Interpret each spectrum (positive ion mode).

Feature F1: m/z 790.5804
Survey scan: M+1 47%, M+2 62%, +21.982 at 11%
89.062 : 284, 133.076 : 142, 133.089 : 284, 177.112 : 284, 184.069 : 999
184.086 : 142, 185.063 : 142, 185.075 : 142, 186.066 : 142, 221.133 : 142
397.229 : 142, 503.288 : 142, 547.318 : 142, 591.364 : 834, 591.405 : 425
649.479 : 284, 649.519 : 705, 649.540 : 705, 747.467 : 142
Best ion formula, uncertain: C46H81NO7P+. A better scan would help confirm this. (p = 0.65). Eluted at 47 s.
Assigned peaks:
547.318: C31H48O6P+
221.133: C17H17+

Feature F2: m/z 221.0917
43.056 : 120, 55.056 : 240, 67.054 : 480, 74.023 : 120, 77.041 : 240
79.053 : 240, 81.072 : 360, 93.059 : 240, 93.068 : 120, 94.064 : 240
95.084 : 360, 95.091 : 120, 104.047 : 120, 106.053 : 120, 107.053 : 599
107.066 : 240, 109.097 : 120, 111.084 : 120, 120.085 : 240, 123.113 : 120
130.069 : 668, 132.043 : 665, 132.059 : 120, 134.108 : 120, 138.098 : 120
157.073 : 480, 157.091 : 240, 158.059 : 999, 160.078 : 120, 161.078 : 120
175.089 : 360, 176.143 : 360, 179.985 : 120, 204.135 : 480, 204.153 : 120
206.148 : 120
Best ion formula, uncertain: C11H13N2O3+. Much of the strong signal is not assigned to this ion. Eluted at 47 s.

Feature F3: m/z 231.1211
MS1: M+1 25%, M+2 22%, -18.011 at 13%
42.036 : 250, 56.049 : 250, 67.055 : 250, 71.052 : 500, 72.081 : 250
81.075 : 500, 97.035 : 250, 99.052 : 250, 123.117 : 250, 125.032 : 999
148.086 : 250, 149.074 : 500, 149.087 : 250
By mass alone: 72.081 C4H10N+, 67.055 C5H7+, 56.049 C3H6N+. No formula scored well. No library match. Eluted at 47 s.

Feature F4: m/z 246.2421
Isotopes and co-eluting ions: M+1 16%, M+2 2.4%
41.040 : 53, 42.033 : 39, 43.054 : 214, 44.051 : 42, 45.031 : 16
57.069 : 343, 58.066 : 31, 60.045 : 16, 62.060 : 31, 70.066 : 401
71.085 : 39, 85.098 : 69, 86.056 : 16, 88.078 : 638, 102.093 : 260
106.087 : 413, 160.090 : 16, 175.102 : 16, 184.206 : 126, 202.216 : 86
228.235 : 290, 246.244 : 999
The ion is C14H32NO2+. (p = 1.00). Eluted at 47 s.
Assigned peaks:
246.244: C14H32NO2+ precursor
202.216: C12H28NO+ (C2H4O lost)
184.206: C12H26N+ (C2H6O2 lost)
71.085: C5H11+
57.069: C4H9+
43.054: C3H7+

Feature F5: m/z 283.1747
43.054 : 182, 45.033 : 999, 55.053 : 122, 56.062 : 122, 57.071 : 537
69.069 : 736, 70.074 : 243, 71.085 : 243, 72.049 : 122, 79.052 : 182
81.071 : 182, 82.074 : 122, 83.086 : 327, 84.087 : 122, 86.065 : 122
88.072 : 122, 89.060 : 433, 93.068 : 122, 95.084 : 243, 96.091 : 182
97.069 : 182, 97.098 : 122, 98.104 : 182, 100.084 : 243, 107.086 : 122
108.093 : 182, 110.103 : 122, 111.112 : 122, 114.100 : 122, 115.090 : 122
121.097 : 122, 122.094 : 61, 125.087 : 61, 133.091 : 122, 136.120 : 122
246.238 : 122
Tentatively Hexaethylene glycol, OCCOCCOCCOCCOCCOCCO (C12H26O7, [M+H]+). Likely class: Organooxygen compounds. A better scan would help confirm this. (p = 0.68) The spectrum may be mixed. Eluted at 47 s.
Chance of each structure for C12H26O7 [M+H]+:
Hexaethylene glycol, OCCOCCOCCOCCOCCOCCO, p=68%
other, p=32%
Assigned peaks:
107.086: C8H11+
95.084: C7H11+
89.060: C4H9O2+
83.086: C6H11+
81.071: C6H9+
71.085: C5H11+
69.069: C5H9+
57.071: C4H9+
55.053: C4H7+
45.033: C2H5O+
43.054: C3H7+

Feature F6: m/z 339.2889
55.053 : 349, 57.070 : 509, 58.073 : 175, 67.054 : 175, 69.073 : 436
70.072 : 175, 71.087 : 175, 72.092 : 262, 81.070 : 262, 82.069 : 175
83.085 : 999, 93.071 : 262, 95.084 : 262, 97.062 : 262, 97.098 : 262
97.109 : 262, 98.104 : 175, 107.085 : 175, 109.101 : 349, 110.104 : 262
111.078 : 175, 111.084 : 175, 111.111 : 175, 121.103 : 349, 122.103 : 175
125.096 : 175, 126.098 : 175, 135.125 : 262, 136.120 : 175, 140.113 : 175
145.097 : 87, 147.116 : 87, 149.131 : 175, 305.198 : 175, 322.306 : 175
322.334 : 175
The ion is C21H39O3+. Much of the strong signal is not assigned to this ion. The spectrum may be mixed. Eluted at 47 s.

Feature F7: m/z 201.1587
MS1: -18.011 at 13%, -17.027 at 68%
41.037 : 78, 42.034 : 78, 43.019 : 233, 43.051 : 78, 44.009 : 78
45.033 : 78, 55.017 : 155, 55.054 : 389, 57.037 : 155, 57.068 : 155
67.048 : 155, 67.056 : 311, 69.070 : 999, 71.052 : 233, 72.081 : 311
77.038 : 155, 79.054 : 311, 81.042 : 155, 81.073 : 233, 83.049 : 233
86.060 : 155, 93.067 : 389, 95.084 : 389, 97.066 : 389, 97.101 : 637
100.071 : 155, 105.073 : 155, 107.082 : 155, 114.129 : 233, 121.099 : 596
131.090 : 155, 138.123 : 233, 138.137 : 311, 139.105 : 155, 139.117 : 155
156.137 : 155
C10H21N2O2+; most likely C10H20N2O2 as [M+H]+. No structure assigned. Likely class: Fatty Acyls. A better scan would help confirm this. (p = 0.87). Eluted at 48 s.
Chance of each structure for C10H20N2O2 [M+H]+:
decanediamide, NC(=O)CCCCCCCCC(N)=O, p=39%
other, p=61%
Assigned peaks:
156.137: C9H18NO+ (CH3NO lost)
114.129: C7H16N+ (C3H5NO2 lost)
107.082: C3H11N2O2+ (C7H10 lost)
97.101: C7H13+
97.066: C6H9O+
95.084: C7H11+
93.067: C2H9N2O2+
86.060: C4H8NO+
83.049: C5H7O+
79.054: C6H7+
77.038: C6H5+
72.081: C4H10N+
69.070: C5H9+
55.054: C4H7+
55.017: C3H3O+
45.033: C2H5O+
43.019: C2H3O+
42.034: C2H4N+
41.037: C3H5+

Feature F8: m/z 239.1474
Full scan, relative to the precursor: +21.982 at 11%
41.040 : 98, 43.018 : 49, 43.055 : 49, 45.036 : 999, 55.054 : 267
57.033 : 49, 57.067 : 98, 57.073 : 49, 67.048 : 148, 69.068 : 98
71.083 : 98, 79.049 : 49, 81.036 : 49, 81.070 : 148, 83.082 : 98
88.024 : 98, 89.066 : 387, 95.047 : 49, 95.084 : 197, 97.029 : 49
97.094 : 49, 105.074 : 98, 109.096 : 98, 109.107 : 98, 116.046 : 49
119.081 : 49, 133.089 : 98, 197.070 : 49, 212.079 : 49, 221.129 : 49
Best ion formula, uncertain: C10H23O6+. A better scan would help confirm this. Much of the strong signal is not assigned to this ion. Eluted at 48 s.

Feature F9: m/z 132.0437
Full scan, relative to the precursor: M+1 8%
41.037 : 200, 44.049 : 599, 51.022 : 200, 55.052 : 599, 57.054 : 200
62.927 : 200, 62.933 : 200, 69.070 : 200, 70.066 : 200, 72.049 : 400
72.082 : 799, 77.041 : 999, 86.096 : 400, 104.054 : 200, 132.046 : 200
Best ion formula, uncertain: C8H6NO+. Possibly formed in the source. Much of the strong signal is not assigned to this ion. Eluted at 48 s.

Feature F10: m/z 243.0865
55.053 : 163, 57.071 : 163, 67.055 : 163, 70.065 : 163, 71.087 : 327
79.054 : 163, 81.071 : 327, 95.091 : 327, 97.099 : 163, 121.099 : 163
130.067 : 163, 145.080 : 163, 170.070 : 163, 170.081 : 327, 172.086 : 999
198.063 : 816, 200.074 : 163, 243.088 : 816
Tentatively lumichrome, Cc1cc2nc3[nH]c(=O)[nH]c(=O)c3nc2cc1C or a related isomer (C12H10N4O2, [M+H]+). The spectrum may be mixed. Eluted at 48 s.

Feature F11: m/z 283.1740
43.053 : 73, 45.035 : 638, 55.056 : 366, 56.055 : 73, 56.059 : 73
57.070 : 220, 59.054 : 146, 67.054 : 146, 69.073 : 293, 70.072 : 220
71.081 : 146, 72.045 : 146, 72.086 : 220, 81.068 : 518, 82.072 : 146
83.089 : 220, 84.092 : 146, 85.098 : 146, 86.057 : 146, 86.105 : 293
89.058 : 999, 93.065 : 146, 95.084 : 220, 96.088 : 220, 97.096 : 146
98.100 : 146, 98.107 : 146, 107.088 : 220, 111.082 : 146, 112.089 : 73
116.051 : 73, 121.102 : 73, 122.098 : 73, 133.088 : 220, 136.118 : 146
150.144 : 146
The ion is C12H27O7+. A better scan would help confirm this. Much of the strong signal is not assigned to this ion. The spectrum may be mixed. Eluted at 49 s.

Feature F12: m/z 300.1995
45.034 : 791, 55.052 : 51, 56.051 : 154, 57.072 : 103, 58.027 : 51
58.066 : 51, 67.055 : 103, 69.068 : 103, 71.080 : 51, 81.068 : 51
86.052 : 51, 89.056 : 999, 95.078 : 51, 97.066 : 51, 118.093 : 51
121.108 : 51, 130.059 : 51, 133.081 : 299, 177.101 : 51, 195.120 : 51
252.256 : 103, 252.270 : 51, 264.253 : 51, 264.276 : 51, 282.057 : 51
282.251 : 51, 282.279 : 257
Best ion formula, uncertain: C12H30NO7+. A better scan would help confirm this. Much of the strong signal is not assigned to this ion. Eluted at 49 s.

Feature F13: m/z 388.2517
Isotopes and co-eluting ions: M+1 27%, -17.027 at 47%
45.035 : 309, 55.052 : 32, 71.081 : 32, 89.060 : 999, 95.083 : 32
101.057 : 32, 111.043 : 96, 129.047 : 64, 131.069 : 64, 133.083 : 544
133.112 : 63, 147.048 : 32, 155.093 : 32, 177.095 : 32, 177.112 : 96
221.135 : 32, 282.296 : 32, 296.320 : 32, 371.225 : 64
Best ion formula, uncertain: C16H38NO9+. The call may need more than this one scan. (p = 0.58). Eluted at 49 s.
Chance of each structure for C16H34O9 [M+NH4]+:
Octaethylene glycol, OCCOCCOCCOCCOCCOCCOCCOCCO, p=29%
other, p=71%
Assigned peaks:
371.225: C16H35O9+ (NH3 lost)
177.112: C8H17O4+
131.069: C6H11O3+
111.043: C6H7O2+
89.060: C4H9O2+

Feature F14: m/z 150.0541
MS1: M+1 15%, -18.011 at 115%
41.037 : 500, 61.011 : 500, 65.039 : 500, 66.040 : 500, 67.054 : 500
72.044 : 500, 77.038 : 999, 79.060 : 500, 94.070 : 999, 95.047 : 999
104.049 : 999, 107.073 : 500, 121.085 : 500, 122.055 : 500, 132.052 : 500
The ion is C8H8NO2+. Much of the strong signal is not assigned to this ion. Eluted at 49 s.

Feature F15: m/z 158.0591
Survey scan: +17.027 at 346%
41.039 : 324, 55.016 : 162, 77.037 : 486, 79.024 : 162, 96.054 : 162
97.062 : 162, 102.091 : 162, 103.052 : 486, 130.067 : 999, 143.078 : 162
Best ion formula, uncertain: C10H8NO+. A better scan would help confirm this. Eluted at 49 s.

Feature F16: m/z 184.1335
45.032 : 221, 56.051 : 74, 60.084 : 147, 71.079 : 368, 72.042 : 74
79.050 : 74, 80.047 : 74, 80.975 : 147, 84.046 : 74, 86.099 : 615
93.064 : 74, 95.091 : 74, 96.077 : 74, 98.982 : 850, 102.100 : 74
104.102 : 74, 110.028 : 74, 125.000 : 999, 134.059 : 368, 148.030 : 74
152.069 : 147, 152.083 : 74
C10H18NO2+; most likely C10H18NO2 as [M]+. No structure assigned. Much of the strong signal is not assigned to this ion. The spectrum may be mixed. Eluted at 49 s.

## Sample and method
Source: Homo sapiens
MS platform: ABI Sciex 6600 TripleTOF
This injection: strain: PLC/PRF/5 (PLC) hepatocellular carcinoma cell line; material: Cultured cells; genotype: wild type; chromatography: HILIC; ACQUITY UPLC BEH Amide (100 x 2.1mm,1.7um)
Dataset: A Mammalian Conserved Circular RNA CircLARP2 Regulates Hepatocellular Carcinoma Metastasis and Lipid Metabolism (Part 1)
